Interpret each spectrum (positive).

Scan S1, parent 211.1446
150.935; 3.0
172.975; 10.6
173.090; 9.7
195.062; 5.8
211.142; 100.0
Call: Ion formula probably C11H19N2O2+. A better scan would help confirm this. RT 7.5 min.

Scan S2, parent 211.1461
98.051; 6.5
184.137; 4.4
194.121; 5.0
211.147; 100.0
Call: Mass differences fit NH3 to 194.121, HCN to 184.137. Ion formula C11H19N2O2+; adduct and structure open. A better scan would help confirm this. RT 7.5 min.

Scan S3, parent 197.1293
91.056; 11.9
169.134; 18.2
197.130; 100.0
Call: Mass differences fit CO to 169.134. Ion formula probably C10H17N2O2+. A better scan would help confirm this. Confidence 0.70. RT 7.6 min.

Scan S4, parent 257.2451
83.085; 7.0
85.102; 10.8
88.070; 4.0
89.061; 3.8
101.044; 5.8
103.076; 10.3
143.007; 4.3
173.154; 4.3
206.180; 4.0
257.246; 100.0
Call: [M+H]+ of C16H32O2; a weak lead is Ethyl myristate, CCCCCCCCCCCCCC(=O)OCC or something close to it. Class: Fatty Acyls. Confidence 0.60. RT 7.6 min.
Candidates for C16H32O2 [M+H]+, with the chance of each: Ethyl myristate, CCCCCCCCCCCCCC(=O)OCC, p=0.39; Palmitic acid, CCCCCCCCCCCCCCCC(=O)O, p=0.06; Methyl pentadecanoate, CCCCCCCCCCCCCCC(=O)OC, p=0.06; not listed, p=0.49

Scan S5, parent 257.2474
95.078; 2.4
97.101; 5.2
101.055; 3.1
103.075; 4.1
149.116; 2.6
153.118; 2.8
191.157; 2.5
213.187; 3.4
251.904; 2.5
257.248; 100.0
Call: Ion formula C16H33O2+; adduct and structure open. RT 7.7 min.

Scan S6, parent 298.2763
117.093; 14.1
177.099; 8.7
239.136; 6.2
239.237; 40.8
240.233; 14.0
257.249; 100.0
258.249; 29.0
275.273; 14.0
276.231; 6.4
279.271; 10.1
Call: Ion formula probably C18H36NO2+. A better scan would help confirm this. Confidence 0.89. RT 7.7 min.

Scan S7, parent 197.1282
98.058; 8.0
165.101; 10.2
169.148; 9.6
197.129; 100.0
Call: Mass differences fit CH4O to 165.101. C10H17N2O2+; most likely C10H16N2O2 as [M+H]+. No structure assigned. Confidence 0.72. RT 7.7 min.
Candidates for C10H16N2O2 [M+H]+, with the chance of each: 4-ethyl-2-(2-methoxypropyl)-1H-pyrimidin-6-one, CCc1cc(=O)[nH]c(CC(C)OC)n1, p=0.09; 4-ethyl-2-(1-methoxypropyl)-1H-pyrimidin-6-one, CCc1cc(=O)[nH]c(C(CC)OC)n1, p=0.04; 4-ethyl-2-(1-methoxypropan-2-yl)-1H-pyrimidin-6-one, CCc1cc(=O)[nH]c(C(C)COC)n1, p=0.04; not listed, p=0.83

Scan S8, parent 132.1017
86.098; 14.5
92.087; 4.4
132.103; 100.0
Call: Ion formula C6H14NO2+; adduct and structure open. A better scan would help confirm this. RT 7.7 min.

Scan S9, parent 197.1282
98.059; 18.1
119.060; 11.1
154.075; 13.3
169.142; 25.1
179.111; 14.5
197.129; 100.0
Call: Ion formula probably C10H17N2O2+. A better scan would help confirm this. Confidence 0.81. RT 7.7 min.

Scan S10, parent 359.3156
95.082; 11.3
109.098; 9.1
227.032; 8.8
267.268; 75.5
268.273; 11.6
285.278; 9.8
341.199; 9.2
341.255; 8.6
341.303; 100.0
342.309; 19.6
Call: Mass differences fit H2O to 341.303. A weak lead: MG 18:0, C21H42O4, [M+H]+. Confidence 0.67. RT 7.8 min.

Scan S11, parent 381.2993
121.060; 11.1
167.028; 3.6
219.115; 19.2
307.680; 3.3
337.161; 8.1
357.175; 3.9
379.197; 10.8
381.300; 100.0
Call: Ion formula probably C21H42NaO4+. This ion alone may not settle the call. RT 7.8 min.

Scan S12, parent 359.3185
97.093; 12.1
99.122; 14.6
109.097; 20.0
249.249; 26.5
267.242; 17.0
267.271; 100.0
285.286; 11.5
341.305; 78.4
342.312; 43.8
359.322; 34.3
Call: A weak lead: MG 18:0, C21H42O4, [M+H]+. A better scan would help confirm this. Confidence 0.60. RT 7.8 min.

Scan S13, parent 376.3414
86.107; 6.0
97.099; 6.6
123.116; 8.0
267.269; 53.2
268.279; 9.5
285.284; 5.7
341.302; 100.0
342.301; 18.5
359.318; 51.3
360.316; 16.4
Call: Mass differences fit NH3 to 359.318, H2O + NH3 to 341.302. A weak lead: MG 18:0, C21H42O4, [M+NH4]+. Confidence 0.64. RT 7.9 min.

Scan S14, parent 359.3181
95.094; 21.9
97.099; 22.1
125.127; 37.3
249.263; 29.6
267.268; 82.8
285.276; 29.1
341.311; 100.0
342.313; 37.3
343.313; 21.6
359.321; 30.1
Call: Mass differences fit H2O to 341.311. Ion formula probably C21H43O4+. RT 7.9 min.

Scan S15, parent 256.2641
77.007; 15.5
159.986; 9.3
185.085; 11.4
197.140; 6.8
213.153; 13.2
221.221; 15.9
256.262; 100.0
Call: Ion formula C16H34NO+; adduct and structure open. A better scan would help confirm this. RT 7.9 min.

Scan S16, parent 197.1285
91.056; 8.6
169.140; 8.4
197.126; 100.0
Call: Ion formula probably C10H17N2O2+. A better scan would help confirm this. RT 8.2 min.

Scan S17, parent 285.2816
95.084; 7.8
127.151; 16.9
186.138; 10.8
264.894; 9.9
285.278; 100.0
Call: Ion formula probably C18H37O2+. A better scan would help confirm this. RT 8.2 min.

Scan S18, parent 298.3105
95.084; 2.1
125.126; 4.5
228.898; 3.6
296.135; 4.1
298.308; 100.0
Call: Ion formula probably C19H40NO+. RT 8.3 min.

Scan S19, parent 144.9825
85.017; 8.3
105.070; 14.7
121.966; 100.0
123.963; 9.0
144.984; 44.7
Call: Ion formula probably C5H2N2NaS+. A better scan would help confirm this. Some main peaks are unassigned, so the spectrum may be mixed. RT 8.3 min.

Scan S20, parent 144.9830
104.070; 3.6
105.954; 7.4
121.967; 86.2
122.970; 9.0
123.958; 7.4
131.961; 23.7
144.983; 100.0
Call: Ion formula probably C5H2N2NaS+. A better scan would help confirm this. RT 8.3 min.

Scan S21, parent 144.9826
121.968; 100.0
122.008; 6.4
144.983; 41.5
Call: Ion formula C5H2N2NaS+; adduct and structure open. A better scan would help confirm this. Some main peaks are unassigned, so the spectrum may be mixed. RT 8.4 min.

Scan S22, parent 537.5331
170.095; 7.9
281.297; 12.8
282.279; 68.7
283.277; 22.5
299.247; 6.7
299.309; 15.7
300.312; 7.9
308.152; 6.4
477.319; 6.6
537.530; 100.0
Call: C34H69N2O2+; most likely C34H68N2O2 as [M+H]+. No structure assigned. A better scan would help confirm this. Confidence 0.93. RT 8.4 min.
Candidates for C34H68N2O2 [M+H]+, with the chance of each: N-[2-(hexadecanoylamino)ethyl]hexadecanamide, CCCCCCCCCCCCCCCC(=O)NCCNC(=O)CCCCCCCCCCCCCCC, p=0.45; not listed, p=0.55

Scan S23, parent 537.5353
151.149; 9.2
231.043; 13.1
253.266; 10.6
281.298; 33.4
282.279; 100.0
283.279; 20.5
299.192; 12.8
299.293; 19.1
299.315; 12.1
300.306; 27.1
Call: Small ions: 151.149 C11H19+. Tentative formulas, best first: C34H69N2O2+ (50% of fragment height). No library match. RT 8.4 min.

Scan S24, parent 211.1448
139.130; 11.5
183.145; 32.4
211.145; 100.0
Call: Ion formula C11H19N2O2+; adduct and structure open. A better scan would help confirm this. RT 8.5 min.

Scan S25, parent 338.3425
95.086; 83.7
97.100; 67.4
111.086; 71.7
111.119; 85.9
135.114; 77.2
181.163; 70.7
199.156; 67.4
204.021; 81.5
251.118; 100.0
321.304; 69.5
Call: Ion formula C22H44NO+; adduct and structure open. A better scan would help confirm this. RT 8.5 min.

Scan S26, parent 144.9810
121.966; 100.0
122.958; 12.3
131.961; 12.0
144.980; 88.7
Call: Ion formula probably C2H7ClO3P+. Some main peaks are unassigned, so the spectrum may be mixed. RT 8.6 min.

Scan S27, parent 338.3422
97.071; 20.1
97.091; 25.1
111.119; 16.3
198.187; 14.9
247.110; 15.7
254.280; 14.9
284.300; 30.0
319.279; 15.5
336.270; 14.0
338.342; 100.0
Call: Ion formula C22H44NO+; adduct and structure open. A better scan would help confirm this. RT 8.6 min.

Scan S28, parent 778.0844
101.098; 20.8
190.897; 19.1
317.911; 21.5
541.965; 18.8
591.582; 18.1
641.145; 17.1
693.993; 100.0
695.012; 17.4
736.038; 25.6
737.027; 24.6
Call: Mass differences fit C3H6 to 736.038. Small ions: 101.098 C6H13O+. Formula: undetermined. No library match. RT 8.8 min.

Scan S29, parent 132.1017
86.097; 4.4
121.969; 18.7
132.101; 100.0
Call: Mass differences fit CH2O2 to 86.097. C6H14NO2+; most likely C6H13NO2 as [M+H]+. No structure assigned. RT 8.8 min.

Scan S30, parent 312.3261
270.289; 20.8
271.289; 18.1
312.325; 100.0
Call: Ion formula probably C20H42NO+. A better scan would help confirm this. Confidence 0.73. RT 8.9 min.

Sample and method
Sample origin: Staphylococcus epidermidis
Acquired on: maXis
Sample: medium: Tryptic Soy Broth; setting: healthy human skin isolate; extract: methanol; material: bacterial culture supernatant extract
Title: Staphylococcus healthy skin isolates
